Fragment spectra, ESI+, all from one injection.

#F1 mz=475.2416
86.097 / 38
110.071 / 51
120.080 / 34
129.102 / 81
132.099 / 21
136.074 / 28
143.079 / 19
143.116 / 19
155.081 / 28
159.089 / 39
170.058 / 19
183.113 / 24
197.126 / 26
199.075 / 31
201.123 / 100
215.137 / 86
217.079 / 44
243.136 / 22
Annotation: Small ions: 155.081 C7H11N2O2+, 129.102 C6H13N2O+, 120.080 C8H10N+, 110.071 C5H8N3+, 86.097 C5H12N+. Possible markers: 120.080 (phenylalanine immonium), 110.071 (histidine immonium), 86.097 (leucine or isoleucine immonium). No formula scored well. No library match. RT = 3.3 min

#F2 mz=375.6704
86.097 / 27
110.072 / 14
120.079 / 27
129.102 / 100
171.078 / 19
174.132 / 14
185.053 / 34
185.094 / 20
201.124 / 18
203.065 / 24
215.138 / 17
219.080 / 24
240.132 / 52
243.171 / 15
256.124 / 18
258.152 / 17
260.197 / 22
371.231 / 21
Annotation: Small ions: 86.097 C5H12N+. Possible markers: 86.097 (leucine or isoleucine immonium). No formula scored well. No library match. RT = 3.1 min

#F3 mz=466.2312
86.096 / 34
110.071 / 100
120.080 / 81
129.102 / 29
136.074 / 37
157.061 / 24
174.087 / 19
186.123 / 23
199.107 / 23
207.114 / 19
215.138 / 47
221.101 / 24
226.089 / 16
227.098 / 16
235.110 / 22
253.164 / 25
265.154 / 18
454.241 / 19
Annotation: Small ions: 129.102 C6H13N2O+, 110.071 C5H8N3+, 86.096 C5H12N+. Possible markers: 110.071 (histidine immonium), 86.096 (leucine or isoleucine immonium). No formula scored well. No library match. RT = 3.2 min

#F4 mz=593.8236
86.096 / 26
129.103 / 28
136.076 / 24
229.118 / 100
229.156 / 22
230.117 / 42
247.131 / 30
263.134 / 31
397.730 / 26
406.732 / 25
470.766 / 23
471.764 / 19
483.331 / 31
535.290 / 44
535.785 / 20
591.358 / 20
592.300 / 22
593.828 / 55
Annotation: Small ions: 136.076 C8H10NO+, 86.096 C5H12N+. Possible markers: 136.076 (tyrosine immonium), 86.096 (leucine or isoleucine immonium). No formula scored well. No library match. RT = 3.3 min

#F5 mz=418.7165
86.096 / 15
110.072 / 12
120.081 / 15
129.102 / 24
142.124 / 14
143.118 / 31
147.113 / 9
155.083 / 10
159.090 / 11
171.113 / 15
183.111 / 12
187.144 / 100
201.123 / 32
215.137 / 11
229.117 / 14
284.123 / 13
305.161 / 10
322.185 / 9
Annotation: Small ions: 143.118 C7H15N2O+, 129.102 C6H13N2O+, 86.096 C5H12N+. No formula scored well. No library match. RT = 3.2 min

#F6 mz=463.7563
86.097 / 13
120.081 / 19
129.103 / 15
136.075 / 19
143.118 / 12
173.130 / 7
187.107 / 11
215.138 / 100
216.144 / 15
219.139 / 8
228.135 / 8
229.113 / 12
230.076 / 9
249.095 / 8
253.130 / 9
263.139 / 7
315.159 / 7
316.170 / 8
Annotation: Small ions: 143.118 C7H15N2O+, 136.075 C8H10NO+, 120.081 C8H10N+. Possible markers: 136.075 (tyrosine immonium), 120.081 (phenylalanine immonium). No formula scored well. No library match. RT = 3.0 min

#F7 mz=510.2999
110.071 / 100 "C5H8N3+"
116.071 / 25 "C5H10NO2+"
120.080 / 18 "C8H10N+"
129.102 / 11 "C6H13N2O+"
136.075 / 24 "C8H10NO+"
155.081 / 9 "C7H11N2O2+"
173.126 / 9
178.132 / 18 "C10H16N3+"
199.069 / 10 "C6H9N5O3+•"
201.124 / 21
223.154 / 77 "C11H19N4O+"
229.118 / 10
242.148 / 20 "C11H20N3O3+"
243.136 / 9
251.148 / 66 "C11H23O6+"
267.111 / 12 "C16H15N2O2+"
361.197 / 23 "C17H25N6O3+"
510.304 / 14 "C23H40N7O6+ (precursor)"
Annotation: Likely formula C23H39N7O6 ([M+H]+, ion C23H40N7O6+). RT = 3.2 min

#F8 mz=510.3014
110.072 / 100 "C5H8N3+"
116.069 / 21
120.079 / 26
129.102 / 19 "C6H13N2O+"
178.134 / 26 "C10H16N3+"
197.129 / 19 "C10H17N2O2+"
201.124 / 19 "C9H17N2O3+"
212.099 / 10
215.139 / 13 "C10H19N2O3+"
223.154 / 82 "C11H19N4O+"
224.155 / 19 "C17H20+•"
229.115 / 10
229.151 / 11
242.144 / 13 "C6H20N5O5+"
243.138 / 15 "C16H19O2+"
251.148 / 60 "C11H23O6+"
361.200 / 27
510.300 / 27 "C23H40N7O6+ (precursor)"
Annotation: Likely formula C23H39N7O6 ([M+H]+, ion C23H40N7O6+). RT = 3.2 min

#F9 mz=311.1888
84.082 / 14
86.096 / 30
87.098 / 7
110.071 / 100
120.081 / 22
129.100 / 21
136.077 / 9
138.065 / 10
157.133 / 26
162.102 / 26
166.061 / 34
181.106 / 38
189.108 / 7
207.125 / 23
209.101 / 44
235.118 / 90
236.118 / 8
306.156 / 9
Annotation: Small ions: 162.102 C9H12N3+, 157.133 C8H17N2O+, 120.081 C8H10N+, 86.096 C5H12N+. Possible markers: 120.081 (phenylalanine immonium), 86.096 (leucine or isoleucine immonium). No formula scored well. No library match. RT = 3.2 min

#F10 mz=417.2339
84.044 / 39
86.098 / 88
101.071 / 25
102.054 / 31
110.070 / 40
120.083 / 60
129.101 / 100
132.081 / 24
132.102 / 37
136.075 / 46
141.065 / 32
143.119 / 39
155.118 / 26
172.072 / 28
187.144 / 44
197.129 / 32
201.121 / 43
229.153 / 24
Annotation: Small ions: 155.118 C8H15N2O+, 141.065 C6H9N2O2+, 136.075 C8H10NO+, 132.081 C9H10N+, 102.054 C4H8NO2+, 101.071 C4H9N2O+, 84.044 C4H6NO+. Possible markers: 136.075 (tyrosine immonium), 84.044 (glutamate or glutamine fragment). No formula scored well. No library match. RT = 3.1 min

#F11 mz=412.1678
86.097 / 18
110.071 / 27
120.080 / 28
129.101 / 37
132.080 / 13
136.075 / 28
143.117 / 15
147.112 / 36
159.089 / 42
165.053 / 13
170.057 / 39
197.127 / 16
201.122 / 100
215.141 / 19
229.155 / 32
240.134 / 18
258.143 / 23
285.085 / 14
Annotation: Small ions: 147.112 C6H15N2O2+, 143.117 C7H15N2O+, 136.075 C8H10NO+, 120.080 C8H10N+, 86.097 C5H12N+. Possible markers: 136.075 (tyrosine immonium), 120.080 (phenylalanine immonium), 86.097 (leucine or isoleucine immonium). No formula scored well. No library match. RT = 3.1 min

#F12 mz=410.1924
84.079 / 15
86.097 / 23 "C5H12N+"
110.073 / 25
120.079 / 18
123.046 / 9
129.102 / 29 "C6H13N2O+"
132.100 / 8
136.075 / 50 "C8H10NO+"
141.102 / 24 "C7H13N2O+"
156.103 / 31
165.053 / 19
167.083 / 13
182.080 / 19 "C9H12NO3+"
184.098 / 10
201.122 / 100 "C9H17N2O3+"
202.125 / 8
206.077 / 10 "C6H12N3O5+"
251.104 / 13
Annotation: [M+H]+ of C19H27N3O7; a weak lead is Leu-Asp-Tyr, CC(C)CC(N)C(=O)NC(CC(=O)O)C(=O)NC(Cc1ccc(O)cc1)C(=O)O or something close to it. Likely class: Polypeptides. RT = 3.2 min

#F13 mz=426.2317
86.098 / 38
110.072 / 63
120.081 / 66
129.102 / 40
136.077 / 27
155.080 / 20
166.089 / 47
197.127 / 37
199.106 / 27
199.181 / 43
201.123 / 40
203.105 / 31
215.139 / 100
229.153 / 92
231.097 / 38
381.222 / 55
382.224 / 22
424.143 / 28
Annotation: Small ions: 129.102 C6H13N2O+, 120.081 C8H10N+. Possible markers: 120.081 (phenylalanine immonium). No formula scored well. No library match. RT = 3.1 min

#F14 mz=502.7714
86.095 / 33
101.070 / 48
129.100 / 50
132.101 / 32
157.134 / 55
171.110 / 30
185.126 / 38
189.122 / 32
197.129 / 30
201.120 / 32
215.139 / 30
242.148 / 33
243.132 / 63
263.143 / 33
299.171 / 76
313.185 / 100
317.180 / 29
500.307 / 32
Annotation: Small ions: 101.070 C4H9N2O+. No formula scored well. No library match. RT = 3.1 min

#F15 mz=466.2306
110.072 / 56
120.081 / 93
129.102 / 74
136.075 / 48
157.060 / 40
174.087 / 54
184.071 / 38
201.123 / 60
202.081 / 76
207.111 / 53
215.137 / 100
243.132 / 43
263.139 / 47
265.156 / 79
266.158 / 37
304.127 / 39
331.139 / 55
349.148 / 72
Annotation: Small ions: 129.102 C6H13N2O+, 120.081 C8H10N+. Possible markers: 120.081 (phenylalanine immonium). No formula scored well. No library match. RT = 3.1 min

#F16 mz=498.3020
101.070 / 28 "C4H9N2O+"
110.072 / 25
129.066 / 17 "C5H9N2O2+"
129.103 / 32
136.077 / 17
157.133 / 26 "C8H17N2O+"
181.096 / 15 "C9H13N2O2+"
187.106 / 20
195.076 / 16 "C9H11N2O3+"
240.145 / 35 "C10H18N5O2+"
241.081 / 15 "C10H13N2O5+"
251.112 / 38 "C9H13N7O2+•"
268.141 / 25
286.149 / 29 "C11H20N5O4+"
299.165 / 20
399.232 / 46
400.238 / 14
498.304 / 100 "C22H40N7O6+ (precursor)"
Annotation: Likely formula C22H39N7O6 ([M+H]+, ion C22H40N7O6+). This scan alone may not settle the call. RT = 3.1 min.
Ranked candidates for C22H39N7O6 [M+H]+: CC(C)CC(NC(=O)C(CCCNC(=N)N)NC(=O)C1CCC(=O)N1)C(=O)NC(C(=O)O)C(C)C (in silico) 10% | CCC(C)C(NC(=O)C(CCCNC(=N)N)NC(=O)C1CCC(=O)N1)C(=O)NC(C(=O)O)C(C)C (in silico) 4% | something else 86%

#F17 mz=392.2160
84.080 / 23 "C5H10N+"
86.094 / 22
110.071 / 27 "C5H8N3+"
120.081 / 59 "C8H10N+"
124.087 / 27 "C6H10N3+"
127.086 / 48 "C6H11N2O+"
128.094 / 15
129.101 / 33 "C6H13N2O+"
130.068 / 16
130.087 / 18 "C6H12NO2+"
132.102 / 21 "C6H14NO2+"
136.075 / 100 "C8H10NO+"
137.081 / 20
143.117 / 14 "C7H15N2O+"
183.148 / 20 "C10H19N2O+"
215.137 / 14
229.154 / 61 "C11H21N2O3+"
235.113 / 19
Annotation: Likely formula C20H29N3O5 ([M+H]+, ion C20H30N3O5+). This scan alone may not settle the call. RT = 3.2 min.
Ranked candidates for C20H29N3O5 [M+H]+: Tyr-Pro-Ile, CCC(C)C(NC(=O)C1CCCN1C(=O)C(N)Cc1ccc(O)cc1)C(=O)O 15% | Tyr-Pro-Leu, CC(C)CC(NC(=O)C1CCCN1C(=O)C(N)Cc1ccc(O)cc1)C(=O)O 8% | something else 77%

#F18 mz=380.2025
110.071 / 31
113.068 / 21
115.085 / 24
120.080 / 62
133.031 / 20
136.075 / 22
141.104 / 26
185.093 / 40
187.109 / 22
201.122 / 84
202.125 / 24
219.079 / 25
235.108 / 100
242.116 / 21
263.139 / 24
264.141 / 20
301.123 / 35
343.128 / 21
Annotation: Small ions: 120.080 C8H10N+, 110.071 C5H8N3+. Possible markers: 120.080 (phenylalanine immonium), 110.071 (histidine immonium). No formula scored well. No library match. RT = 3.2 min

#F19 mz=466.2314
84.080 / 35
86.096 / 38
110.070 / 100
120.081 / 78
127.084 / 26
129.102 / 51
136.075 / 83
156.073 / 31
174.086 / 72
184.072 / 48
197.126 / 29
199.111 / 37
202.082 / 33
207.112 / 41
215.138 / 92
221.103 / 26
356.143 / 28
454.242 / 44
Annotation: Small ions: 136.075 C8H10NO+, 129.102 C6H13N2O+, 86.096 C5H12N+. Possible markers: 136.075 (tyrosine immonium). No formula scored well. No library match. RT = 3.1 min

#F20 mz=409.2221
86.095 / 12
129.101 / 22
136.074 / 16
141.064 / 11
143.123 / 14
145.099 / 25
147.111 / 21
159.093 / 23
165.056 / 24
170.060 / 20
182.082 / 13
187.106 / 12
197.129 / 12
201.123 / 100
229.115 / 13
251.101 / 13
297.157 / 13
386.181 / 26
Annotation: No formula scored well. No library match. RT = 3.1 min

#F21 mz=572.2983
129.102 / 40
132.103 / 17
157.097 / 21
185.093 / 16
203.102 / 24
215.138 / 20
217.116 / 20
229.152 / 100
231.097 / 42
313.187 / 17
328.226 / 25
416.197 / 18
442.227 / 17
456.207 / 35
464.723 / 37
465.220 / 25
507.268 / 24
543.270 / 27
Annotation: Small ions: 157.097 C7H13N2O2+, 129.102 C6H13N2O+. No formula scored well. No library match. RT = 3.1 min

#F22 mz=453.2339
86.098 / 6
110.070 / 36 "C5H8N3+"
120.080 / 23 "C8H10N+"
129.101 / 12
136.076 / 100 "C8H10NO+"
173.128 / 37 "C8H17N2O2+"
174.133 / 7
181.108 / 7 "C8H13N4O+"
183.134 / 5
201.119 / 6
209.103 / 17 "C9H13N4O2+"
226.122 / 9 "C15H16NO+"
229.151 / 6
240.133 / 5 "C11H18N3O3+"
249.097 / 6 "C11H13N4O3+"
253.116 / 14
304.176 / 8
305.178 / 8
Annotation: [M+H]+ of C21H32N4O7; a weak lead is CC(C)CC(NC(=O)C(N)CO)C(=O)NC(Cc1ccc(O)cc1)C(=O)NC(C)C(=O)O or something close to it. Likely class: Polypeptides. RT = 3.1 min.
Ranked candidates for C21H32N4O7 [M+H]+: CC(C)CC(NC(=O)C(N)CO)C(=O)NC(Cc1ccc(O)cc1)C(=O)NC(C)C(=O)O 15% | CCC(C)C(NC(=O)C(N)CO)C(=O)NC(Cc1ccc(O)cc1)C(=O)NC(C)C(=O)O (in silico) 4% | something else 81%

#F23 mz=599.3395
86.096 / 17 "C5H12N+"
129.100 / 26
155.080 / 28 "C7H11N2O2+"
183.149 / 23 "C10H19N2O+"
197.126 / 18 "C8H15N5O+•"
201.125 / 18 "C12H15N3+•"
215.138 / 18 "C10H19N2O3+"
229.116 / 17 "C8H15N5O3+•"
229.152 / 29
240.138 / 18 "C16H18NO+"
242.147 / 28 "C9H18N6O2+•"
284.124 / 100 "C12H18N3O5+"
285.124 / 18 "C19H15N3+•"
299.172 / 17
369.211 / 32
397.208 / 65
486.255 / 48 "C21H36N5O8+"
599.336 / 69 "C27H47N6O9+ (precursor)"
Annotation: Likely formula C27H46N6O9 ([M+H]+, ion C27H47N6O9+). RT = 3.3 min

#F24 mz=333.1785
84.081 / 17 "C5H10N+"
86.097 / 17
102.057 / 17
112.086 / 14
120.082 / 46
129.101 / 100 "C6H13N2O+"
130.064 / 19
130.086 / 21 "C6H12NO2+"
130.106 / 14
136.075 / 52 "C8H10NO+"
146.059 / 21 "C9H8NO+"
188.071 / 49
189.075 / 14
197.133 / 26 "C15H17+"
215.134 / 17
235.115 / 12
240.131 / 23
270.122 / 22
Annotation: Best ion formula, uncertain: C16H26N2NaO4+. This scan alone may not settle the call. RT = 3.1 min

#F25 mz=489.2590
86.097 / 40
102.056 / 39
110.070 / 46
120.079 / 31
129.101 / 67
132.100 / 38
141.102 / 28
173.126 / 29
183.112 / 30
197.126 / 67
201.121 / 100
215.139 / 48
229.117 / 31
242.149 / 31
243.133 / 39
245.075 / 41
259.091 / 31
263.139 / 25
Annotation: Small ions: 141.102 C7H13N2O+. No formula scored well. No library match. RT = 3.3 min

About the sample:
Organism or sample type: Homo sapiens
Mass spectrometer: maXis
Sample: method: Bruker maXis Impact II, C18 reversed-phase LC-MS/MS; material: sputum; clinical group: cystic fibrosis; extract: ethyl acetate and methanol
Project: Longitudinal CF Sputum Samples
